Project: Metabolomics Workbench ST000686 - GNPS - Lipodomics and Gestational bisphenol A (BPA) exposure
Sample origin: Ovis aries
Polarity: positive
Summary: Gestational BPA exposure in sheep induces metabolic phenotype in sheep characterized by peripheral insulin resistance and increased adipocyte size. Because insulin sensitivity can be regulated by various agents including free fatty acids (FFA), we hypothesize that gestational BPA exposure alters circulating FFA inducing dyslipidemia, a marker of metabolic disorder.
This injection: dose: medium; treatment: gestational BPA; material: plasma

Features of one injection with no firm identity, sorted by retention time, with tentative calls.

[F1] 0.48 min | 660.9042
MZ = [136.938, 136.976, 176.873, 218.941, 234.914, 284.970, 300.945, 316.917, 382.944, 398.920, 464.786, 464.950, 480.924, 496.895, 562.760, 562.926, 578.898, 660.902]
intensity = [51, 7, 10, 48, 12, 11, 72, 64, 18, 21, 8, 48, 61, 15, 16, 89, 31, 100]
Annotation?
Reads as inorganic or metal-containing ion. Estimated probability 0.80.

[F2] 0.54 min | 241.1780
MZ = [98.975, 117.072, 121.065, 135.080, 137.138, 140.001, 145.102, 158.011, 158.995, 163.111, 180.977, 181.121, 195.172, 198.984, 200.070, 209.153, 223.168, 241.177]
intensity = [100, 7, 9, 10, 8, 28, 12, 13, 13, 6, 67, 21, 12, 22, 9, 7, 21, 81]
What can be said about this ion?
Ion formula probably C14H25O3+. This spectrum alone may not be enough to confirm it. Some main peaks are unassigned, so the spectrum may be mixed.

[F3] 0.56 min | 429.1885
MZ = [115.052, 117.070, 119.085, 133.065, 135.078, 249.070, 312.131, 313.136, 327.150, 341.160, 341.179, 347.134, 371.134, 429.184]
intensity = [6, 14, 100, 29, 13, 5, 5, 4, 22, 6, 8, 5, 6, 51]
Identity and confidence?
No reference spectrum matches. No formula scored well. Low-mass fragments fit 119.085 C9H11+, 117.070 C9H9+.

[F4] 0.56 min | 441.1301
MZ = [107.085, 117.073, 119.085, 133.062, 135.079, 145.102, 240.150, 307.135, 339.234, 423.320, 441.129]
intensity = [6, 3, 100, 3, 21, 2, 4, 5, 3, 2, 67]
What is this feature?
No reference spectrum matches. No formula scored well. Low-mass fragments fit 119.085 C9H11+, 107.085 C8H11+.

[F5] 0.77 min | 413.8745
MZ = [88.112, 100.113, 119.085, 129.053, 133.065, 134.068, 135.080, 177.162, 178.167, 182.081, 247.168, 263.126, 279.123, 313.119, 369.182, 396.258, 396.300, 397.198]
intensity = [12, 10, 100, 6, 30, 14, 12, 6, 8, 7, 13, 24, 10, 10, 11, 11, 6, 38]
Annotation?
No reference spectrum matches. No formula scored well. Low-mass fragments fit 119.085 C9H11+, 100.113 C6H14N+, 88.112 C5H14N+.

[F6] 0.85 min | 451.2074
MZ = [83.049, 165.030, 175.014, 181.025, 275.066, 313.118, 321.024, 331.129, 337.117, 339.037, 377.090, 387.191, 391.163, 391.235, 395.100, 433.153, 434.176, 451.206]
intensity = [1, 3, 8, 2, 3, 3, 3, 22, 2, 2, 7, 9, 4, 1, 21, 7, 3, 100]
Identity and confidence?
Ion formula probably C25H32NaO6+. This ion alone may not settle the call.

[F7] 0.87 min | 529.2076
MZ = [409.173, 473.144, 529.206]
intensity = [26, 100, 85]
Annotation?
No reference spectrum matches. Ranked ion formulas (unconfirmed): C29H29N4O6+, score 0.18. Precursor loses C4H8 to 473.144.

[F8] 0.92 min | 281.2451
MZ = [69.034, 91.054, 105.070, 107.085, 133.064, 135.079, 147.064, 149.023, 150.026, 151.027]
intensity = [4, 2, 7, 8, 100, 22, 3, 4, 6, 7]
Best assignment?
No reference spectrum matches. No formula scored well. Low-mass fragments fit 107.085 C8H11+.

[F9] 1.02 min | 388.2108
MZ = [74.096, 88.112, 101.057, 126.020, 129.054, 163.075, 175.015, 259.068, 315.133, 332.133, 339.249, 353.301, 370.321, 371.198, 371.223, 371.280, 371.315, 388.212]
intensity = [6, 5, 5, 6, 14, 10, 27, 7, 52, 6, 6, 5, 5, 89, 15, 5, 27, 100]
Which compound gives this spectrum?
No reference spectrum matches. No formula scored well. Low-mass fragments fit 88.112 C5H14N+, 74.096 C4H12N+.

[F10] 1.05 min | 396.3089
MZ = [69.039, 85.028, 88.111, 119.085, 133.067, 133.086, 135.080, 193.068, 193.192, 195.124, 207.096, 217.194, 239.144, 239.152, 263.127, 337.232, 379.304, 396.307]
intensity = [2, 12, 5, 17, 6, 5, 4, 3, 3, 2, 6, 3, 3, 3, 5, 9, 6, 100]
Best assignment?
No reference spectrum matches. No formula scored well. Low-mass fragments fit 119.085 C9H11+, 88.111 C5H14N+, 85.028 C4H5O2+.

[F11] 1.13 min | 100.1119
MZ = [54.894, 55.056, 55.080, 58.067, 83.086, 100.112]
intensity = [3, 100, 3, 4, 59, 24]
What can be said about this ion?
Ion formula probably C6H14N+. This scan alone may not settle the call. Some main peaks are unassigned, so the spectrum may be mixed.

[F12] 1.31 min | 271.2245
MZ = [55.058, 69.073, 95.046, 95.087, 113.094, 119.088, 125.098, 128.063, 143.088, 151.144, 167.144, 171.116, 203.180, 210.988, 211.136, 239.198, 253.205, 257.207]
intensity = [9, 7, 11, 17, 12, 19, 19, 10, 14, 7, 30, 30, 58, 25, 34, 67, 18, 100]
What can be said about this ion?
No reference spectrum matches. No formula scored well. Precursor loses CH4O to 239.198.

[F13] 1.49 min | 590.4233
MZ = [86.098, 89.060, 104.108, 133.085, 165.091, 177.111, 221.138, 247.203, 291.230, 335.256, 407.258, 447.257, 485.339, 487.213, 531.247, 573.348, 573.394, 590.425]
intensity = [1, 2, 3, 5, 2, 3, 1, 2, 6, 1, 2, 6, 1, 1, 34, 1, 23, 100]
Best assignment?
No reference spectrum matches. No formula scored well. Precursor loses NH3 to 573.394. Low-mass fragments fit 104.108 C5H14NO+.

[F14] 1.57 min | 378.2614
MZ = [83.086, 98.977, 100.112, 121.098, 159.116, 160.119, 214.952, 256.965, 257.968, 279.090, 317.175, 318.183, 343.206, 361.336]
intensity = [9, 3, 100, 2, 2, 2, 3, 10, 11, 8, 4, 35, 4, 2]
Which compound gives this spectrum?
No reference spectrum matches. Ranked ion formulas (unconfirmed): C22H36NO4+, score 0.20. Low-mass fragments fit 100.112 C6H14N+, 83.086 C6H11+.

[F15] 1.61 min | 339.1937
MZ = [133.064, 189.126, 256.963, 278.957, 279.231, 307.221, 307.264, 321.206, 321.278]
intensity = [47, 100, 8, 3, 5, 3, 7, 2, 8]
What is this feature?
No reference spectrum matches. Ranked ion formulas (unconfirmed): C22H27O3+, score 0.27.
